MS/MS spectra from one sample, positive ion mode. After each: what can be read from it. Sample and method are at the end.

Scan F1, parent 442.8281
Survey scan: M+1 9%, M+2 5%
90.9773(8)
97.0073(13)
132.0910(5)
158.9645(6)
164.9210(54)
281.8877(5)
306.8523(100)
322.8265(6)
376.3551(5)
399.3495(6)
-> Reads as inorganic or metal-containing ion. It comes off at 33.6 min. Energy setting: 27.5.

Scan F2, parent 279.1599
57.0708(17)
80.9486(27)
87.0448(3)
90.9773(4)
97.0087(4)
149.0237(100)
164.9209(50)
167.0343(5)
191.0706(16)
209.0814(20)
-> Best ion formula, uncertain: C16H23O4+. Likely class: Benzene and substituted derivatives. A better scan would help confirm this. The spectrum may be mixed. It comes off at 33.6 min. Energy setting: 27.5.
Peaks:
57.0708 = C4H9+
149.0237 = C8H5O3+
167.0343 = C8H7O4+
191.0706 = C11H11O3+ loss of C5H12O
209.0814 = C11H13O4+ loss of C5H10
Chance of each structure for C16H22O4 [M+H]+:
Diisobutyl phthalate, CC(C)COC(=O)c1ccccc1C(=O)OCC(C)C 0.11
O=C1CCC2(CC1)OOC1(O2)C2CC3CC(C2)CC1C3 0.03
something else 0.86

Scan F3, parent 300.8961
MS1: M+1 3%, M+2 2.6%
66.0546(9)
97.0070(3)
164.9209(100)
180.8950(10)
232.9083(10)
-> Reads as inorganic or metal-containing ion. It comes off at 33.6 min. Energy setting: 27.5.

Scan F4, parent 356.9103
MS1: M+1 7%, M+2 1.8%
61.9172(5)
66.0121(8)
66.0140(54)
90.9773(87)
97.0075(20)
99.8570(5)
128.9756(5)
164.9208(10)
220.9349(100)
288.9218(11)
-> Reads as inorganic or metal-containing ion. It comes off at 33.6 min. Energy setting: 27.5.

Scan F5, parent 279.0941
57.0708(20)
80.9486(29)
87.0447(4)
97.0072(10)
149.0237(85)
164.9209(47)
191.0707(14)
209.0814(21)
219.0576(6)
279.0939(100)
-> Best ion formula, uncertain: C18H16OP+. Some main peaks are unassigned, so the spectrum may be mixed. The spectrum may be mixed. It comes off at 33.6 min. Energy setting: 27.5.

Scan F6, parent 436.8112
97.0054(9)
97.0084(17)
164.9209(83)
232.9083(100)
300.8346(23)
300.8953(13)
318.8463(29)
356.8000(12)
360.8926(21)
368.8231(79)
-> Reads as inorganic or metal-containing ion. The spectrum may be mixed. It comes off at 33.6 min. Energy setting: 27.5.

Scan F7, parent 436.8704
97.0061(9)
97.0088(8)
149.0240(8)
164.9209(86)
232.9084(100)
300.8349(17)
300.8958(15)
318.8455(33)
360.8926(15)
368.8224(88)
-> Reads as inorganic or metal-containing ion. The spectrum may be mixed. It comes off at 33.6 min. Energy setting: 27.5.

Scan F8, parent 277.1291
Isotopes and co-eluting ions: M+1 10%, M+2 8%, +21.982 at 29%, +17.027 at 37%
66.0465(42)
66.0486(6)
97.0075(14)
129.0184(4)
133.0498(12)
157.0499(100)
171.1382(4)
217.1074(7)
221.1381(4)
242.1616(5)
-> [M+H]+ of C12H20O7; best candidate, uncertain: Triethyl citrate, CCOC(=O)CC(O)(CC(=O)OCC)C(=O)OCC. It comes off at 33.6 min. Energy setting: 27.5.
Peaks:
129.0184 = C5H5O4+
133.0498 = C5H9O4+
157.0499 = C7H9O4+
171.1382 = C10H19O2+
217.1074 = C10H17O5+ loss of C2H4O2
Chance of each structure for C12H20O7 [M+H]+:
Triethyl citrate, CCOC(=O)CC(O)(CC(=O)OCC)C(=O)OCC 0.69
something else 0.31

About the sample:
Instrument: Thermo Q Exactive Orbitrap
Method: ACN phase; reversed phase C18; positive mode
Run type: blank
Study: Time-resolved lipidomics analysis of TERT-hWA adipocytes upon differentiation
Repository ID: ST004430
